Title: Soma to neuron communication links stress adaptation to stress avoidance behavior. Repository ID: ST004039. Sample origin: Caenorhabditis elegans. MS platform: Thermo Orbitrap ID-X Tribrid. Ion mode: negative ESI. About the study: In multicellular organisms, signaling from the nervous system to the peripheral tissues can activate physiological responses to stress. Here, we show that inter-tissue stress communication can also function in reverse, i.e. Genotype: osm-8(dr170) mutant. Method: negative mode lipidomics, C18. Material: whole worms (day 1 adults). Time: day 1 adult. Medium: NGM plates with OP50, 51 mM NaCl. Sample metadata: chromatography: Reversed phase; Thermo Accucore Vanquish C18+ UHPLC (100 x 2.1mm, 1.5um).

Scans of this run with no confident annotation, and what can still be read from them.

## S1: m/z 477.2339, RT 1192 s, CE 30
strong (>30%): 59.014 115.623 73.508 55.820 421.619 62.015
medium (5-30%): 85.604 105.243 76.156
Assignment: Composition C22H37O11-; not identified further. A better scan would help confirm this. Some main peaks are unassigned, so the spectrum may be mixed. The spectrum may be mixed.

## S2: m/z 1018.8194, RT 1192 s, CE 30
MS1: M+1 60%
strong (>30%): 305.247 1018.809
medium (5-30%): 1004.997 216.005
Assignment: Likely formula C61H114NO8P ([M-H]-, ion C61H113NO8P-).

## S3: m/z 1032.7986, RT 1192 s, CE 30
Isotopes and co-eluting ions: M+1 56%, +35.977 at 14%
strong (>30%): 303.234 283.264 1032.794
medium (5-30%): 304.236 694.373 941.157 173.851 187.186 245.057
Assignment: Ion formula probably C61H111NO9P-. A better scan would help confirm this. Confidence 0.70.
Fragment ions: m/z 283.264 C18H35O2-; m/z 303.234 C20H31O2-; m/z 1032.794 C61H111NO9P- (precursor)
Chance of each structure for C61H112NO9P [M-H]-: 0.18 CCCCCC=CCC=CCC=CCC=CCCCC(=O)OC(COC(=O)CCCCCCCCCCCCCCCCC)COP(=O)(O)OCCNC(=O)CCCCCCCCCCCCCCCCC; 0.04 CCC=CCC=CCC=CCC=CCCCCCCC(=O)OC(COC(=O)CCCCCCCCCCCCCCCCC)COP(=O)(O)OCCNC(=O)CCCCCCCCCCCCCCCCC; 0.78 something else

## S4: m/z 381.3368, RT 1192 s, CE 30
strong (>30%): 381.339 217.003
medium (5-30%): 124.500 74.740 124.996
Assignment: Ion formula probably C24H45O3-. A better scan would help confirm this. Some main peaks are unassigned, so the spectrum may be mixed. The spectrum may be mixed.

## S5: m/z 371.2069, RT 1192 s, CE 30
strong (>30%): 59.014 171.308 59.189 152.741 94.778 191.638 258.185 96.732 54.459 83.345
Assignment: Composition C19H31O7-; not identified further. A better scan would help confirm this. Some main peaks are unassigned, so the spectrum may be mixed. The spectrum may be mixed.

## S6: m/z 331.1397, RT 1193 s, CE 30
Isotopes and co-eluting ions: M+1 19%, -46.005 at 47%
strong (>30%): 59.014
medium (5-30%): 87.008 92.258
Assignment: Composition C15H23O8-; not identified further. Confidence 0.97.
Fragment ions: m/z 59.014 C2H3O2-; m/z 87.008 C3H3O3-

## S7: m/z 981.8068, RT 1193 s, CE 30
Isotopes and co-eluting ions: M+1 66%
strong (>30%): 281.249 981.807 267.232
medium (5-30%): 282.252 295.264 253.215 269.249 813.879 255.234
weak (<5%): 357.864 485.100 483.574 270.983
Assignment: Likely formula C58H112NO8P ([M-H]-, ion C58H111NO8P-). Likely class: Glycerophospholipids. What was isolated is the M+1 isotope of that ion. Confidence 0.75.

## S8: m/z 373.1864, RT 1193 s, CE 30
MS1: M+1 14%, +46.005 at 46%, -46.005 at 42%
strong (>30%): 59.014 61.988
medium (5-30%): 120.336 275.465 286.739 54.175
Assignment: Ion formula probably C18H29O8-. Some main peaks are unassigned, so the spectrum may be mixed.

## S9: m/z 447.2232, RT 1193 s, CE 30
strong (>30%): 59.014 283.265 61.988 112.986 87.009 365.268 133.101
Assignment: Ion formula probably C21H35O10-. A better scan would help confirm this. Confidence 0.77. The spectrum may be mixed.
Fragment ions: m/z 59.014 C2H3O2-; m/z 87.009 C3H3O3-

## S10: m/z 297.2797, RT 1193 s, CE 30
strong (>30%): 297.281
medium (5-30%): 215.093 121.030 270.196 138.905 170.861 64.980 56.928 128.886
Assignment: Ion formula probably C19H37O2-. A better scan would help confirm this. The spectrum may be mixed.

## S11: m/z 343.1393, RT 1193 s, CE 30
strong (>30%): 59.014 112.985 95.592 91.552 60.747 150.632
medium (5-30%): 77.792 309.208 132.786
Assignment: Ion formula probably C16H23O8-. Some main peaks are unassigned, so the spectrum may be mixed. The spectrum may be mixed.

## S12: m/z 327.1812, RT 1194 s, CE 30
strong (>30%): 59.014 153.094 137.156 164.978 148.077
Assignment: Ion formula probably C17H27O6-. A better scan would help confirm this. The spectrum may be mixed.

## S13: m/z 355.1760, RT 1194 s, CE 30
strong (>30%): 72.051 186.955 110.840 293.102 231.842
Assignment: Ion formula probably C18H27O7-. A better scan would help confirm this. Some main peaks are unassigned, so the spectrum may be mixed. The spectrum may be mixed.

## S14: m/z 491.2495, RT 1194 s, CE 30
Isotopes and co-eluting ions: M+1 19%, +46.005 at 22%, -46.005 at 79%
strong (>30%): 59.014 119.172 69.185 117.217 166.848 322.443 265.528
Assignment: Ion formula probably C23H39O11-. This ion alone may not settle the call. Some main peaks are unassigned, so the spectrum may be mixed.

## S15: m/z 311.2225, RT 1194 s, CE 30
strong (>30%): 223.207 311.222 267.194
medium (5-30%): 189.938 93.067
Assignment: Ion formula probably C18H31O4-. Confidence 0.90. The spectrum may be mixed.
Fragment ions: m/z 223.207 C15H27O- loss of C3H4O3; m/z 311.222 C18H31O4- (precursor)
